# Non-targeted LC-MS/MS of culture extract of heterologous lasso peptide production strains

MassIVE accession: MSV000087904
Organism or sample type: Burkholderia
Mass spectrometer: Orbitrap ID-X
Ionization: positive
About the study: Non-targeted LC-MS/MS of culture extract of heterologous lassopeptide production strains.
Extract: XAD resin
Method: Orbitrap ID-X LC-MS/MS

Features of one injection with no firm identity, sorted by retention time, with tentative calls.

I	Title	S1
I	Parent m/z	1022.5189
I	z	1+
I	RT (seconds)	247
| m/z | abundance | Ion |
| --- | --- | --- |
| 213.124 | 103 | C10H17N2O3+ |
| 217.203 | 21 |  |
| 220.097 | 158 | C12H14NO3+ |
| 353.218 | 147 |  |
| 401.135 | 110 |  |
| 489.233 | 1000 |  |
Annotation: Tentative composition C50H72N9O14+. Another ion of the same compound would help confirm this. (p = 0.53)

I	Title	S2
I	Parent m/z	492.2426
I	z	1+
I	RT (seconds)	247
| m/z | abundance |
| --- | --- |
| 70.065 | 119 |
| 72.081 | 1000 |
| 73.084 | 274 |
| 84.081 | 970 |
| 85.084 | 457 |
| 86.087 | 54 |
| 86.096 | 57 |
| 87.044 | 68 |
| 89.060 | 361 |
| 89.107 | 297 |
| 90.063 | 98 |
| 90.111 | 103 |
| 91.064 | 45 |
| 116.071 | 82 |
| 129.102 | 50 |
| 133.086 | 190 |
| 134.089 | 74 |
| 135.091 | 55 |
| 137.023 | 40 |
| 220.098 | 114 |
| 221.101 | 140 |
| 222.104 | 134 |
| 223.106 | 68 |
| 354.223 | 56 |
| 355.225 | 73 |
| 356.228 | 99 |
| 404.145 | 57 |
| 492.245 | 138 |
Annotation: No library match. No confident formula. Fragments with one fitting formula: 129.102 C6H13N2O+, 116.071 C5H10NO2+, 89.107 C4H13N2+, 89.060 C4H9O2+, 87.044 C4H7O2+, 86.096 C5H12N+, 84.081 C5H10N+, 72.081 C4H10N+, 70.065 C4H8N+. Possible markers: 89.060 (polyethylene glycol unit), 84.081 (lysine or pipecolate immonium).

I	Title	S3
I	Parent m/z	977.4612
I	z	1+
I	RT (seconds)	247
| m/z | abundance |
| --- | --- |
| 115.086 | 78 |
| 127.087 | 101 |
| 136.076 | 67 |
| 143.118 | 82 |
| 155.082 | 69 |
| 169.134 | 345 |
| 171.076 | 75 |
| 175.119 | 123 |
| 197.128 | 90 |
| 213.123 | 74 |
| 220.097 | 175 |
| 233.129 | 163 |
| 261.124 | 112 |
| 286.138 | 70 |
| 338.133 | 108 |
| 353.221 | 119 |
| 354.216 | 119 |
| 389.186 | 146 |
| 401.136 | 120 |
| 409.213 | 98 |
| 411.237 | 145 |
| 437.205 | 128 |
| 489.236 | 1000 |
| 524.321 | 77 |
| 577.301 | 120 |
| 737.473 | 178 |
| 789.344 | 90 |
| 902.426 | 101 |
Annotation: The ion at 489.236 would be the monomer if this is a proton-bound dimer. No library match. No confident formula. Mass differences fit C2H5NO2 to 902.426. Fragments with one fitting formula: 171.076 C7H11N2O3+, 169.134 C9H17N2O+, 155.082 C7H11N2O2+, 143.118 C7H15N2O+, 136.076 C8H10NO+, 127.087 C6H11N2O+, 115.086 C5H11N2O+.

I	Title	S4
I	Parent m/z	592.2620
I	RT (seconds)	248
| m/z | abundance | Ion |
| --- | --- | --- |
| 84.045 | 72 | C4H6NO+ |
| 84.081 | 95 | C5H10N+ |
| 86.060 | 59 | C4H8NO+ |
| 86.096 | 237 | C5H12N+ |
| 87.044 | 124 | C4H7O2+ |
| 88.039 | 235 | C3H6NO2+ |
| 89.060 | 957 | C4H9O2+ |
| 113.071 | 47 | C5H9N2O+ |
| 116.071 | 96 | C5H10NO2+ |
| 120.081 | 125 | C8H10N+ |
| 129.103 | 48 | C6H13N2O+ |
| 133.086 | 669 |  |
| 136.076 | 274 | C8H10NO+ |
| 141.066 | 75 | C6H9N2O2+ |
| 159.077 | 196 | C6H11N2O3+ |
| 165.055 | 142 | C9H9O3+ |
| 177.112 | 166 | C8H17O4+ |
| 182.081 | 461 | C9H12NO3+ |
| 187.072 | 77 | C7H11N2O4+ |
| 197.128 | 791 | C10H17N2O2+ |
| 225.124 | 506 | C11H17N2O3+ |
| 253.118 | 228 | C12H17N2O4+ |
| 263.102 | 49 | C13H15N2O4+ |
| 340.150 | 1000 | C15H22N3O6+ |
| 365.183 | 42 | C17H25N4O5+ |
| 383.193 | 148 | C17H27N4O6+ |
| 411.187 | 219 | C18H27N4O7+ |
| 547.330 | 74 |  |
Annotation: C27H38N5O10+; most likely C27H37N5O10 as [M+H]+. No structure assigned. This scan alone may not settle the call. (p = 0.84)

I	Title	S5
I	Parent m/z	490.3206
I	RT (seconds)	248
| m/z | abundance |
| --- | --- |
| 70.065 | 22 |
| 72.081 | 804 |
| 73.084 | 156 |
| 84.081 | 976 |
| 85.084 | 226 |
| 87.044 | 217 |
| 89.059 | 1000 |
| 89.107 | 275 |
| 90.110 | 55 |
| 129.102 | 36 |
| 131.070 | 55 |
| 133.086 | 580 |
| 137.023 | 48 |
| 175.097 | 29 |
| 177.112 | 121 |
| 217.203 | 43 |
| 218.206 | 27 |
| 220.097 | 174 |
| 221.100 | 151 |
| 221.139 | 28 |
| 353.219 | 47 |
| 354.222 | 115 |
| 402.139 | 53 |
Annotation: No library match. No confident formula. Fragments with one fitting formula: 131.070 C6H11O3+, 89.107 C4H13N2+, 89.059 C4H9O2+, 87.044 C4H7O2+, 84.081 C5H10N+, 72.081 C4H10N+. Possible markers: 89.059 (polyethylene glycol unit), 84.081 (lysine or pipecolate immonium).

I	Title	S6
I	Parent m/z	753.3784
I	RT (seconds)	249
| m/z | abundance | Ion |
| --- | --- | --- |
| 84.045 | 32 |  |
| 84.081 | 32 |  |
| 86.096 | 94 | C5H12N+ |
| 98.060 | 28 |  |
| 115.087 | 288 | C5H11N2O+ |
| 116.070 | 28 |  |
| 118.086 | 40 |  |
| 150.055 | 30 |  |
| 155.082 | 28 |  |
| 183.150 | 47 | C10H19N2O+ |
| 198.124 | 115 | C9H16N3O2+ |
| 226.119 | 1000 | C10H16N3O3+ |
| 229.119 | 28 |  |
| 241.082 | 31 |  |
| 258.109 | 69 | C10H16N3O5+ |
| 310.141 | 34 |  |
| 327.166 | 57 | C14H23N4O5+ |
| 338.135 | 104 |  |
| 355.161 | 577 | C15H23N4O6+ |
| 357.177 | 58 |  |
| 379.200 | 43 | C19H23N8O+ |
| 396.225 | 113 | C18H30N5O5+ |
| 437.201 | 36 |  |
| 454.230 | 71 | C20H32N5O7+ |
| 455.215 | 159 |  |
| 472.240 | 675 |  |
| 507.257 | 105 |  |
| 636.298 | 136 | C28H42N7O10+ |
Annotation: C33H53N8O12+; most likely C33H52N8O12 as [M+H]+. No structure assigned. (p = 0.87)

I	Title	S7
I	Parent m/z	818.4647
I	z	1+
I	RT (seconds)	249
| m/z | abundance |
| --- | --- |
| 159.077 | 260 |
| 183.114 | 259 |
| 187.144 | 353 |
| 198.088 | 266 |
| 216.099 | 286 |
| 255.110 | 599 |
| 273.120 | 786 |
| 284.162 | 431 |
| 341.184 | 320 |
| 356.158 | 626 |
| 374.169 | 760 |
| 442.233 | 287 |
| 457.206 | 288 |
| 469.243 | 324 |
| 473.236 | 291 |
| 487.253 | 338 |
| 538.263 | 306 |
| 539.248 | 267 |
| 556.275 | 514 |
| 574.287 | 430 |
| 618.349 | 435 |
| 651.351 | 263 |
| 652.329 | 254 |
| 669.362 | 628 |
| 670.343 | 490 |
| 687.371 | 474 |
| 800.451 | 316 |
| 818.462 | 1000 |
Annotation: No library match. No confident formula. Mass differences fit H2O to 800.451. Fragments with one fitting formula: 159.077 C6H11N2O3+.

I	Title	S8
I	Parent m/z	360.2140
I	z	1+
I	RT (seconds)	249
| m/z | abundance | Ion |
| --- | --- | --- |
| 70.065 | 212 | C4H8N+ |
| 85.040 | 20 |  |
| 86.096 | 604 | C5H12N+ |
| 88.039 | 45 | C3H6NO2+ |
| 100.112 | 24 |  |
| 116.071 | 41 | C5H10NO2+ |
| 120.081 | 34 |  |
| 132.102 | 58 | C6H14NO2+ |
| 138.091 | 50 | C8H12NO+ |
| 141.102 | 88 | C7H13N2O+ |
| 155.118 | 24 |  |
| 156.102 | 78 | C8H14NO2+ |
| 170.060 | 71 | C11H8NO+ |
| 183.113 | 104 | C9H15N2O2+ |
| 184.097 | 39 |  |
| 201.124 | 1000 | C9H17N2O3+ |
| 217.134 | 61 | C13H17N2O+ |
| 229.119 | 37 |  |
Annotation: [M+H]+ of C16H29N3O6; a weak lead is Asp-Leu-Ile, CCC(C)C(NC(=O)C(CC(C)C)NC(=O)C(N)CC(=O)O)C(=O)O or something close to it. Likely class: Polypeptides. (p = 0.51).
Possible structures for C16H29N3O6 [M+H]+ (probability): 11% Asp-Ile-Ile, CCC(C)C(NC(=O)C(NC(=O)C(N)CC(=O)O)C(C)CC)C(=O)O; 8% Asp-Leu-Ile, CCC(C)C(NC(=O)C(CC(C)C)NC(=O)C(N)CC(=O)O)C(=O)O; 7% Asp-Leu-Leu, CC(C)CC(NC(=O)C(CC(C)C)NC(=O)C(N)CC(=O)O)C(=O)O; 7% Asp-Ile-Leu, CCC(C)C(NC(=O)C(N)CC(=O)O)C(=O)NC(CC(C)C)C(=O)O; 67% other
